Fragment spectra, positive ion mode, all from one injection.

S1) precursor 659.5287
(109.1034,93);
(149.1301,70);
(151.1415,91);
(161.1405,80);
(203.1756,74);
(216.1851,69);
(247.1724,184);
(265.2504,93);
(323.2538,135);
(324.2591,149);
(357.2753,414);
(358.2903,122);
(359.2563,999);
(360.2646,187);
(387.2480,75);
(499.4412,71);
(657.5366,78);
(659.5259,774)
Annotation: Best ion formula, uncertain: C41H71O6+. This scan alone may not settle the call. Retention time: 15.2 min.

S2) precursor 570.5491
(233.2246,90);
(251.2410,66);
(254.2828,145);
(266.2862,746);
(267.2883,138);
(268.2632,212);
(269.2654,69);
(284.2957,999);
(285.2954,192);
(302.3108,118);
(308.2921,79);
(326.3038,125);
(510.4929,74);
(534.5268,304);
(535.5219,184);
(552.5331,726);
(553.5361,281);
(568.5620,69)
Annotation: A weak lead: Cer 35:0;O3, C35H71NO4, [M+H]+. This scan alone may not settle the call. (p = 0.67). Retention time: 16.4 min.

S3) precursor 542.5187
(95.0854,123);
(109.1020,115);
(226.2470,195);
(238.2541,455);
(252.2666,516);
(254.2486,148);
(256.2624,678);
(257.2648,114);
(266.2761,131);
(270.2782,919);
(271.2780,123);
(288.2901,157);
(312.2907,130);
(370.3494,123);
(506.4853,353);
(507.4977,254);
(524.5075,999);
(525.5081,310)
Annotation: Composition C33H68NO4+; not identified further. This scan alone may not settle the call. Retention time: 15.4 min.

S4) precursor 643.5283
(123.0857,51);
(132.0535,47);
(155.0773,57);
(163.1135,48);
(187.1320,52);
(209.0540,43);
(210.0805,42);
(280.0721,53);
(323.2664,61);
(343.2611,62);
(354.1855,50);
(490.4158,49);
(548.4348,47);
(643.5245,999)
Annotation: Best ion formula, uncertain: C39H72NaO5+. This scan alone may not settle the call. Retention time: 16.1 min.

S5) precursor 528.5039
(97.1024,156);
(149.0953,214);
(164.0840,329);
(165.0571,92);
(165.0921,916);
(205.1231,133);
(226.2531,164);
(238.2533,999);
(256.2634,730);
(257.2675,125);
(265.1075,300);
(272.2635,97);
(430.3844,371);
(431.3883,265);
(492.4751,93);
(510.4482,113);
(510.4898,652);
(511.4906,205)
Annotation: Fragments: 256.2634 C16H34NO+, 238.2533 C16H32N+, 165.0921 C10H13O2+. A weak lead: Cer 32:0;O3, C32H65NO4, [M+H]+. (p = 0.60). Retention time: 15.7 min.

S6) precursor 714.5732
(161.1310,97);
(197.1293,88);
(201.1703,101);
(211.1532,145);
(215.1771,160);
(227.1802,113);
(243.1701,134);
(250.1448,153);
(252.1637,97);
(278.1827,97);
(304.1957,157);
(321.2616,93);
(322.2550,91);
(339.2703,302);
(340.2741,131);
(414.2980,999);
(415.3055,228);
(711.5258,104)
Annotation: Likely formula C44H75NO6 ([M+H]+, ion C44H76NO6+). This scan alone may not settle the call. (p = 0.88). Retention time: 16.4 min.
Possible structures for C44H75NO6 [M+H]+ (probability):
  CCCCCCCCC=CCCCCCCCC(=O)OC1CCC2(C)C(CCC3C2CC(O)C2(C)C(C(C)CCC(=O)NCC(=O)O)CCC32)C1 (in silico): 0.12
  none of these: 0.88

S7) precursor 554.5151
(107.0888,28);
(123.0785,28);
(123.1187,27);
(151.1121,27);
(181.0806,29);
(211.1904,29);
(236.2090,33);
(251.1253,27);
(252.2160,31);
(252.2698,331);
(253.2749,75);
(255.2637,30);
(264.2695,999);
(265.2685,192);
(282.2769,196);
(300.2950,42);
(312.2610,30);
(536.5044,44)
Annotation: A weak lead: Cer 34:1;O3, C34H67NO4, [M+H]+. This scan alone may not settle the call. (p = 0.60). Retention time: 16.3 min.

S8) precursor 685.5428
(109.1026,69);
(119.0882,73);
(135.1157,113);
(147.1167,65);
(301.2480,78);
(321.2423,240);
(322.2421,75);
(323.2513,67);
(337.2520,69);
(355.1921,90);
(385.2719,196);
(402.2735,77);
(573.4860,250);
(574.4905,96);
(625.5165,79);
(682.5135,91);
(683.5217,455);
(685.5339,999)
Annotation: Neutral losses: C2H4O2 to 625.5165. Small ions: 147.1167 C11H15+. Retention time: 16.7 min.

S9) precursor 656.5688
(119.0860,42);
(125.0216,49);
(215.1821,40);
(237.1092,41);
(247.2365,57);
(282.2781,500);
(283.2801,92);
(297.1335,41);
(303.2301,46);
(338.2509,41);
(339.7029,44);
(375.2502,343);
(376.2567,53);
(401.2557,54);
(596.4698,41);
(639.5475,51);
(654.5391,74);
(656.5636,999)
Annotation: Best ion formula, uncertain: C42H74NO4+. This scan alone may not settle the call. Retention time: 16.6 min.

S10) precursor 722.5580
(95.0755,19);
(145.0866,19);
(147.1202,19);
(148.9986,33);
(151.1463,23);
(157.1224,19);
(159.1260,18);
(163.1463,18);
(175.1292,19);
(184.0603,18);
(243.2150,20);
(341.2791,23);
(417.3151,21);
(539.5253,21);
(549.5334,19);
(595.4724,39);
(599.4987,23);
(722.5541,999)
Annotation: Likely the lipid HexCer 34:1;O2 (C40H77NO8, [M+Na]+). This ion alone may not settle the call. (p = 0.77). Retention time: 15.2 min.

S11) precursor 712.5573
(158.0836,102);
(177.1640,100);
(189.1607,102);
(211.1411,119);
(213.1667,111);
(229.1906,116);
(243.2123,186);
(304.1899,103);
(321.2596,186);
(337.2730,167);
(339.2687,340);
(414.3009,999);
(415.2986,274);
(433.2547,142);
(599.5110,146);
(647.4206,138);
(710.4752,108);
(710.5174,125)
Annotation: Main product ions: 414.3009 C26H40NO3+, 339.2687 C24H35O+. Best ion formula, uncertain: C44H74NO6+. (p = 0.54). Retention time: 15.5 min.

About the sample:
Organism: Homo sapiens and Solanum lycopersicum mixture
Mass spectrometer: maXis
Study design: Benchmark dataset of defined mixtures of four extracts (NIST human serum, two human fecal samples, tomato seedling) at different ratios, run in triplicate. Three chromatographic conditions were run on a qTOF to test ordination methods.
Sample metadata: serum percent: 0; material: mixture of human serum (NIST SRM 1950), human fecal extracts and tomato seedling extract; extract: 70/30 methanol/water, SPE Oasis HLB
Data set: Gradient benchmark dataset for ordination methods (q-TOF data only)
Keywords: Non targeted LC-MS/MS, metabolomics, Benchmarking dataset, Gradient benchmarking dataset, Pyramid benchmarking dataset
